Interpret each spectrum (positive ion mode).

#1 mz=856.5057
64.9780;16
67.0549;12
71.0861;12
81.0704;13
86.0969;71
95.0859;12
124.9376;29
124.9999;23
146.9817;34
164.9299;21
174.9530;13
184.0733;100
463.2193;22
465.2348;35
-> Small ions: 95.0859 C7H11+, 86.0969 C5H12N+, 81.0704 C6H9+, 71.0861 C5H11+, 67.0549 C5H7+. RT 336 s.

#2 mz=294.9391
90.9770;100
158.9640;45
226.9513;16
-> Likely inorganic or metal-containing ion. RT 334 s.

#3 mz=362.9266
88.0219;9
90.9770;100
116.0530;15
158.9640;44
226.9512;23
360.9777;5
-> Likely inorganic or metal-containing ion. RT 335 s.

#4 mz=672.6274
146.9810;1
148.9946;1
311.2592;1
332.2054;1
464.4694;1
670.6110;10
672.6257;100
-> Best ion formula, uncertain: C42H83NNaO3+. This scan alone may not settle the call. RT 335 s.

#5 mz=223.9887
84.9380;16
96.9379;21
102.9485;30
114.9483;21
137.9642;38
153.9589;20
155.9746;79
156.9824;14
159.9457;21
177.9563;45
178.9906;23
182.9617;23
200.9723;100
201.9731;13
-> Likely inorganic or metal-containing ion. RT 339 s.

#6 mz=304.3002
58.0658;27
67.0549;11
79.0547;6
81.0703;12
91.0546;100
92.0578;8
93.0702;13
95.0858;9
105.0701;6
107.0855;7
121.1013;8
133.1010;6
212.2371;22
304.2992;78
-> [M]+ of C21H38N; probably Benzododecinium, CCCCCCCCCCCC[N+](C)(C)Cc1ccccc1 or a near isomer. Likely class: Benzene and substituted derivatives. This scan alone may not settle the call. RT 337 s.
Peak assignments: 58.0658 C3H8N+; 67.0549 C5H7+; 79.0547 C6H7+; 81.0703 C6H9+; 91.0546 C7H7+; 93.0702 C7H9+; 95.0858 C7H11+; 105.0701 C8H9+; 107.0855 C8H11+; 121.1013 C9H13+; 133.1010 C10H13+; 212.2371 C14H30N+; 304.2992 C21H38N+ precursor
Chance of each structure for C21H38N [M]+: 0.89 Benzododecinium, CCCCCCCCCCCC[N+](C)(C)Cc1ccccc1; 0.11 none of these

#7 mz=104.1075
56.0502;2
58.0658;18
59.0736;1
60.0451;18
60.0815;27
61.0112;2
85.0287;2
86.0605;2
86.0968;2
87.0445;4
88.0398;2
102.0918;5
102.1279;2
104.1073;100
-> Best ion formula, uncertain: C5H14NO+. May be an in-source fragment. RT 337 s.
Peak assignments: 56.0502 C3H6N+; 58.0658 C3H8N+; 60.0451 C2H6NO+; 60.0815 C3H10N+; 86.0968 C5H12N+; 104.1073 C5H14NO+ precursor

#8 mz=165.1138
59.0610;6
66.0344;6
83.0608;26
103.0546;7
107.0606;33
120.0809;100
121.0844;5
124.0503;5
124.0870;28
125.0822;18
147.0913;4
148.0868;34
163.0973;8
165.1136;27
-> Composition C8H13N4+; not identified further. RT 335 s.
Peak assignments: 59.0610 C2H7N2+; 66.0344 C4H4N+; 83.0608 C4H7N2+; 107.0606 C6H7N2+; 124.0870 C6H10N3+; 125.0822 C5H9N4+; 148.0868 C8H10N3+; 165.1136 C8H13N4+ precursor

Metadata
Species: Mus musculus
Acquired on: Q Exactive Plus
Time: 10 days of treatment
Treatment: vehicle
Health: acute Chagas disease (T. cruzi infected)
Material: large intestine tissue
Intestine segment position: C
Data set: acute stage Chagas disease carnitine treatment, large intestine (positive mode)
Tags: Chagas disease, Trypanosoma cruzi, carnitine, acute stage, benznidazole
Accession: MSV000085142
